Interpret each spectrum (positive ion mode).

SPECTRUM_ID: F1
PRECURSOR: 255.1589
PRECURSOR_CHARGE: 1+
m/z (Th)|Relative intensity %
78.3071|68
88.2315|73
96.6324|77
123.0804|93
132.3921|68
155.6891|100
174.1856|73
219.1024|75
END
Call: Tentative composition C14H23O4+. This scan alone may not settle the call. Much of the strong signal is not assigned to this ion. The spectrum may be mixed. Eluted at 28.4 min. Energy setting: 30.

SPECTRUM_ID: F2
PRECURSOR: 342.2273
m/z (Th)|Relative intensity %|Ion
88.1120|100|C5H14N+
102.6083|26|
102.6347|27|
END
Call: Tentative composition C18H32NO5+. Another ion of the same compound would help confirm this. (p = 0.89) The spectrum may be mixed. Eluted at 28.4 min. Energy setting: 30.

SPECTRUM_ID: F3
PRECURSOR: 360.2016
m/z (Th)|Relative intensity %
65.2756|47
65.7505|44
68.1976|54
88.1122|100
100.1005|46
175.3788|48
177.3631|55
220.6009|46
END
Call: Tentative composition C17H30NO7+. This scan alone may not settle the call. Much of the strong signal is not assigned to this ion. The spectrum may be mixed. Eluted at 28.4 min. Energy setting: 30.

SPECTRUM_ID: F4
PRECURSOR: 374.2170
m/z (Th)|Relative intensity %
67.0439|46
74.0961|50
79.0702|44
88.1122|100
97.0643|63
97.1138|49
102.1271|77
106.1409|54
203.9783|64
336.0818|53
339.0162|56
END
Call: Tentative composition C18H32NO7+. This scan alone may not settle the call. Much of the strong signal is not assigned to this ion. The spectrum may be mixed. Eluted at 28.4 min. Energy setting: 30.

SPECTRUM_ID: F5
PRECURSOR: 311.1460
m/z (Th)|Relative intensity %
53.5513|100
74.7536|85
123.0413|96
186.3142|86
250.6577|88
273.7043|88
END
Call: Tentative composition C14H24NaO6+. Another ion of the same compound would help confirm this. Much of the strong signal is not assigned to this ion. The spectrum may be mixed. Eluted at 28.4 min. Energy setting: 30.

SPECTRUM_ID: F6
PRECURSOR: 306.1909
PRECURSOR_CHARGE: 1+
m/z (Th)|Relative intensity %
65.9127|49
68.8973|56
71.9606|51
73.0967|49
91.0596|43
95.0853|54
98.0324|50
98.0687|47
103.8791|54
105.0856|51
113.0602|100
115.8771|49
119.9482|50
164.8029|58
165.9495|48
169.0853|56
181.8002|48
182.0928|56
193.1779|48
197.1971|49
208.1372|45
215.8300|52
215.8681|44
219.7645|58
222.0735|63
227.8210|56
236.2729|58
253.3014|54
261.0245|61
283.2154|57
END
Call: Ion formula C14H28NO6+; adduct and structure open. This scan alone may not settle the call. Much of the strong signal is not assigned to this ion. Eluted at 28.4 min. Energy setting: 30.

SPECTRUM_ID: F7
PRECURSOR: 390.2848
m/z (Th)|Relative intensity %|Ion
88.1118|56|C5H14N+
111.0800|41|C7H11O+
123.0798|51|C8H11O+
149.0236|100|C8H5O3+
169.0859|62|C9H13O3+
358.7792|41|
361.9524|42|
END
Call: Tentative composition C20H40NO6+. This scan alone may not settle the call. (p = 0.87) The spectrum may be mixed. Eluted at 28.4 min. Energy setting: 30.

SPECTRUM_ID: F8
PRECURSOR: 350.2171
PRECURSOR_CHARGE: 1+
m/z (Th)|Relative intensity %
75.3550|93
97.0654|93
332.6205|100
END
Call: Tentative composition C16H32NO7+. This scan alone may not settle the call. Much of the strong signal is not assigned to this ion. Eluted at 28.4 min. Energy setting: 30.

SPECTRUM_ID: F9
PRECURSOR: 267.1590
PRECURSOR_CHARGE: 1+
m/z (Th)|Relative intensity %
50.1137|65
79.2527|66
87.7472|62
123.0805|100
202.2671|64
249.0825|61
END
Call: Ion formula C15H23O4+; adduct and structure open. This scan alone may not settle the call. Much of the strong signal is not assigned to this ion. Eluted at 28.4 min. Energy setting: 30.

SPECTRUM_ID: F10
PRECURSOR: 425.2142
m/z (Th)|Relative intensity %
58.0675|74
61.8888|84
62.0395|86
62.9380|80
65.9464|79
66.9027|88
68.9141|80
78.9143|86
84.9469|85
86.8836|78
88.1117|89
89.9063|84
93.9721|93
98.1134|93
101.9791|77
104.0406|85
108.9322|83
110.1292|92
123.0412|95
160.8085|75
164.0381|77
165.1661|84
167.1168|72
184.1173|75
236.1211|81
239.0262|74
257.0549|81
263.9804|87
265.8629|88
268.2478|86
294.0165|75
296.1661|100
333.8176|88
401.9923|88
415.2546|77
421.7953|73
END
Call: Tentative composition C20H34NaO8+. Another ion of the same compound would help confirm this. Much of the strong signal is not assigned to this ion. The spectrum may be mixed. Eluted at 28.4 min. Energy setting: 30.

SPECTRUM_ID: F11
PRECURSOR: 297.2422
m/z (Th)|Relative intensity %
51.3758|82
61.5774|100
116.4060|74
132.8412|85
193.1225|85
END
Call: Ion formula C18H33O3+; adduct and structure open. This scan alone may not settle the call. Much of the strong signal is not assigned to this ion. The spectrum may be mixed. Eluted at 28.4 min. Energy setting: 30.

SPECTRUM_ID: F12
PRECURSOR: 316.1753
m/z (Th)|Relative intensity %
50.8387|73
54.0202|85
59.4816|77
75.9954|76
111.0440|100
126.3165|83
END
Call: Tentative composition C15H26NO6+. This scan alone may not settle the call. Much of the strong signal is not assigned to this ion. The spectrum may be mixed. Eluted at 28.4 min. Energy setting: 30.

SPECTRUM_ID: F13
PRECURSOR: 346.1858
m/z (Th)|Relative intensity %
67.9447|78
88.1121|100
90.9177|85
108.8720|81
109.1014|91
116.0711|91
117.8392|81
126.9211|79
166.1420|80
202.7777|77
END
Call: Tentative composition C16H28NO7+. This scan alone may not settle the call. Much of the strong signal is not assigned to this ion. The spectrum may be mixed. Eluted at 28.4 min. Energy setting: 30.

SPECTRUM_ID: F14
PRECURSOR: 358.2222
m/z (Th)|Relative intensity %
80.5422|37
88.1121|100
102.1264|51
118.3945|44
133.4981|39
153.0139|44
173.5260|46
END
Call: Tentative composition C18H32NO6+. This scan alone may not settle the call. Much of the strong signal is not assigned to this ion. The spectrum may be mixed. Eluted at 28.4 min. Energy setting: 30.

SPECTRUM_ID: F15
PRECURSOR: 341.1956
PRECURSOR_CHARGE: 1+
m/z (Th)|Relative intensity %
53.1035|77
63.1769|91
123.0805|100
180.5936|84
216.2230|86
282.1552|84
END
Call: Tentative composition C18H29O6+. Much of the strong signal is not assigned to this ion. The spectrum may be mixed. Eluted at 28.4 min. Energy setting: 30.

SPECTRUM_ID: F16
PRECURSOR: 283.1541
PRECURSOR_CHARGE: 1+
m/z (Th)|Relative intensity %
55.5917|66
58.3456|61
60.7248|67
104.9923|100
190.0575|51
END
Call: Ion formula C15H23O5+; adduct and structure open. Possibly formed in the source. Much of the strong signal is not assigned to this ion. The spectrum may be mixed. Eluted at 28.4 min. Energy setting: 30.

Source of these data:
Species: Caenorhabditis elegans
Instrument: Thermo Orbitrap ID-X Tribrid
Method: positive mode lipidomics, C18
Material: whole worms (day 1 adults)
Genotype: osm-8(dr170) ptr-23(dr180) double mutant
Time: day 1 adult
Medium: NGM plates with OP50, 51 mM NaCl
Run details: sample source: C.Elegans tissue
Title: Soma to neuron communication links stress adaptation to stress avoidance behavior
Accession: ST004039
